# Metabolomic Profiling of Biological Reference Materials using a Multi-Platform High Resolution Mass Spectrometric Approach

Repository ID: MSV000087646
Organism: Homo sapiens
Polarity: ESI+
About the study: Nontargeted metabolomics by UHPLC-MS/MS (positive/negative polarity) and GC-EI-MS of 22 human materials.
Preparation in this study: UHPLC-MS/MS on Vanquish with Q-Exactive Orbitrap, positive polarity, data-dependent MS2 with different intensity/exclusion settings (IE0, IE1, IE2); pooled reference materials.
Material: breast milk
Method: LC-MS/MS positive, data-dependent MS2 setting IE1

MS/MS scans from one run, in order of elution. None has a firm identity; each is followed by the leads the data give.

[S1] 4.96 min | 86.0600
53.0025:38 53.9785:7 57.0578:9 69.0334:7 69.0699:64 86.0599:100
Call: Ion formula C4H8NO+; adduct and structure open. A better scan would help confirm this.

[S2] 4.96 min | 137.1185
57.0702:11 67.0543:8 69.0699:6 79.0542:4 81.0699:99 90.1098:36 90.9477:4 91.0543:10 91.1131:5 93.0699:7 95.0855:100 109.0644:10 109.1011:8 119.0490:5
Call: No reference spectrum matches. No confident formula. Low-mass fragments fit 109.1011 C8H13+, 95.0855 C7H11+, 93.0699 C7H9+, 81.0699 C6H9+, 69.0699 C5H9+, 67.0543 C5H7+.

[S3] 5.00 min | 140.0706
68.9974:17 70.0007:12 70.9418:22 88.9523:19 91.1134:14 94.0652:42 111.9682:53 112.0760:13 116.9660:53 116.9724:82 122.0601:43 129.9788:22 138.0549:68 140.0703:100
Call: Ion formula C7H10NO2+; adduct and structure open. Possibly formed in the source.

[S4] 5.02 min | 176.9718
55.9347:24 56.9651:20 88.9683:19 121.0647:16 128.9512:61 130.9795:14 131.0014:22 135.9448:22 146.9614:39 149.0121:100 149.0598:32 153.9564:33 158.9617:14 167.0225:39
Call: Likely inorganic or metal-containing ion. (p = 0.80)

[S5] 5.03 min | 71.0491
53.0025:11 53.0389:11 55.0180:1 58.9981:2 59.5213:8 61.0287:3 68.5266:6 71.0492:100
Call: Best ion formula, uncertain: C4H7O+.

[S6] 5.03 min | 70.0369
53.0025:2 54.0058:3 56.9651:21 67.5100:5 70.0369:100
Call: Best ion formula, uncertain: C4H5O+. The selected precursor is its M+1 isotope peak.

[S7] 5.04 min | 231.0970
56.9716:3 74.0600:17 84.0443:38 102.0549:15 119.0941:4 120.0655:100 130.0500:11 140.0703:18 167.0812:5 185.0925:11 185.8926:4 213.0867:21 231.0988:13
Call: [M+H-H2O]+ of C9H16N2O6; a weak lead is Glu-Thr, CC(O)C(NC(=O)C(N)CCC(=O)O)C(=O)O or something close to it. Likely class: Carboxylic acids and derivatives. (p = 0.62).
Peak assignments: 231.0988 C9H15N2O5+ precursor; 213.0867 C9H13N2O4+ loss of H2O; 185.0925 C8H13N2O3+ loss of CH2O2; 167.0812 C8H11N2O2+ loss of CH2O2 + H2O; 140.0703 C7H10NO2+ loss of C2H5NO3; 130.0500 C5H8NO3+; 120.0655 C4H10NO3+; 102.0549 C4H8NO2+; 84.0443 C4H6NO+; 74.0600 C3H8NO+
Candidates, with the chance of each: 0.25 CC(O)C(NC(=O)C1CCC(=O)N1)C(=O)O as [M+H]+; 0.20 Glu-Thr, CC(O)C(NC(=O)C(N)CCC(=O)O)C(=O)O as [M+H-H2O]+; 0.04 gamma-glutamylthreonine, CC(O)C(NC(=O)CCC(N)C(=O)O)C(=O)O as [M+H-H2O]+; 0.51 not listed

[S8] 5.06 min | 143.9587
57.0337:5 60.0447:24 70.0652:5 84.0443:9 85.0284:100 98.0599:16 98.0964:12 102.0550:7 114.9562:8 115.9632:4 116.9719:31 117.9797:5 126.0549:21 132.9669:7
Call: Likely inorganic or metal-containing ion. (p = 0.80)

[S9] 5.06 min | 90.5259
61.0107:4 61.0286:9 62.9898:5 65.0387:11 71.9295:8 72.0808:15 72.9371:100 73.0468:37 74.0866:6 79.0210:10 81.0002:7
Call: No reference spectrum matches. No confident formula.

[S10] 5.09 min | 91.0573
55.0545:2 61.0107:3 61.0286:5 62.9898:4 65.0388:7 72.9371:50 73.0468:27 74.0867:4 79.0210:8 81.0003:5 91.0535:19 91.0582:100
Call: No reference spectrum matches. No confident formula. Losses from the precursor: H2O to 73.0468.

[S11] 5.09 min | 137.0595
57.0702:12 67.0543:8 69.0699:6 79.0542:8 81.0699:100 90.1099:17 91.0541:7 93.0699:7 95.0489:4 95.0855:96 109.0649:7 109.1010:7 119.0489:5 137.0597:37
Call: Ion formula C8H9O2+; adduct and structure open.

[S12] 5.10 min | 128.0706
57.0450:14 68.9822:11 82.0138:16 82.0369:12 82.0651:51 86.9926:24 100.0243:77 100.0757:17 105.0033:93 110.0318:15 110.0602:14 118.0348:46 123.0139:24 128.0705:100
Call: Ion formula C6H10NO2+; adduct and structure open.

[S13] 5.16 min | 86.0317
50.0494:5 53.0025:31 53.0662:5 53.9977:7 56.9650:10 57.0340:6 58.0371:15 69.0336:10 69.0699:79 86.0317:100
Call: Ion formula C4H5O2+; adduct and structure open. The selected precursor is its M+1 isotope peak.

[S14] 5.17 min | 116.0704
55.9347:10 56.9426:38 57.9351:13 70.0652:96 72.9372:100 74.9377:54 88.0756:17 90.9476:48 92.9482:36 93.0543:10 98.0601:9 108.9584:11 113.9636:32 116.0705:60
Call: Likely Proline, O=C(O)C1CCCN1 (C5H9NO2, [M+H]+). Much of the strong signal is not assigned to this ion.

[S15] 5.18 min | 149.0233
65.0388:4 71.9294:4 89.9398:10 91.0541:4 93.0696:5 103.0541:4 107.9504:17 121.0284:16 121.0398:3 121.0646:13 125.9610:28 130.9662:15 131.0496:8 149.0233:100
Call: Likely inorganic or metal-containing ion. (p = 0.80)

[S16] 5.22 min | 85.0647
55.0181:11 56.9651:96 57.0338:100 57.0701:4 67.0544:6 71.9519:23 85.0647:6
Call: C5H9O+; most likely C5H8O as [M+H]+. No structure assigned.

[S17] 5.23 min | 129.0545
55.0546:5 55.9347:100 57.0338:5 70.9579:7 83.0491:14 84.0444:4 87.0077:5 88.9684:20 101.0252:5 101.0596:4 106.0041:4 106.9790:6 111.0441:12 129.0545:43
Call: Best ion formula, uncertain: C6H9O3+.

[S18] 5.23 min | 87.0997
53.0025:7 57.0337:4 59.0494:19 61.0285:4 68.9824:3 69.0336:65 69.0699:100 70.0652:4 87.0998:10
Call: Ion formula C5H12N+; adduct and structure open. The selected precursor is its M+1 isotope peak. (p = 0.90)

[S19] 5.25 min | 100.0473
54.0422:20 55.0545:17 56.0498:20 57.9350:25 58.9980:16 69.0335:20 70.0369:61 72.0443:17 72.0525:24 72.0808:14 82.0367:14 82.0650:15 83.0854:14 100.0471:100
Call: Ion formula C5H7O2+; adduct and structure open. The selected precursor is its M+1 isotope peak.

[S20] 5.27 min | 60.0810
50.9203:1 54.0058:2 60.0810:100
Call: Best ion formula, uncertain: C3H10N+. Possibly formed in the source.

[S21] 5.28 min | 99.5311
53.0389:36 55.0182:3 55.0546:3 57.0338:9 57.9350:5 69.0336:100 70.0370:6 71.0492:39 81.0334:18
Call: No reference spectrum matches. No confident formula.

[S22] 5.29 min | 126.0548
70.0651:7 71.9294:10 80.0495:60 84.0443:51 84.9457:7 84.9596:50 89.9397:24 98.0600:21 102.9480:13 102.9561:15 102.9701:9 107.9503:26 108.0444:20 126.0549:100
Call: Ion formula C6H8NO2+; adduct and structure open.

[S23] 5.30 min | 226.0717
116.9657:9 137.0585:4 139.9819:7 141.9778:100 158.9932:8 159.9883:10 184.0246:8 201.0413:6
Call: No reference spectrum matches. Formula candidates: C11H16NS2+, score 0.35.

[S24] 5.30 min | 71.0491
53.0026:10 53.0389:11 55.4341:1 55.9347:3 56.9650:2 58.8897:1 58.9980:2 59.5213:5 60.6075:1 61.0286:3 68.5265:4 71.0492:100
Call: Best ion formula, uncertain: C4H7O+.

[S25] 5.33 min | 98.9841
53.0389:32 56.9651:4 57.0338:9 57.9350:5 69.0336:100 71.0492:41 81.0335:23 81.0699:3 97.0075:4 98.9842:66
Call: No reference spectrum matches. No confident formula.

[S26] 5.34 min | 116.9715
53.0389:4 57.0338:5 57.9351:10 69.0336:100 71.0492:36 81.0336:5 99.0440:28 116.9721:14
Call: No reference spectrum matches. No confident formula.

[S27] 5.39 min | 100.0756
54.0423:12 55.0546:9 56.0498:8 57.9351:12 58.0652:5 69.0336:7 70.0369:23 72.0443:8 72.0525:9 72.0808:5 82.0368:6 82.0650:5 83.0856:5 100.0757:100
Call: Ion formula C5H10NO+; adduct and structure open.

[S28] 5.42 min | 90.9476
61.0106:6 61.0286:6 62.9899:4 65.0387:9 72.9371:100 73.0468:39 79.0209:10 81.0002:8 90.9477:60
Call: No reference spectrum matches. No confident formula. Losses from the precursor: H2O to 72.9371.

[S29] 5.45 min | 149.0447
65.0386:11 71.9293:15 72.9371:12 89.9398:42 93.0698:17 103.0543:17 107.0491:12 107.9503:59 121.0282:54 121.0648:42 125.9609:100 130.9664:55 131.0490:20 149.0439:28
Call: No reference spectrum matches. No confident formula.
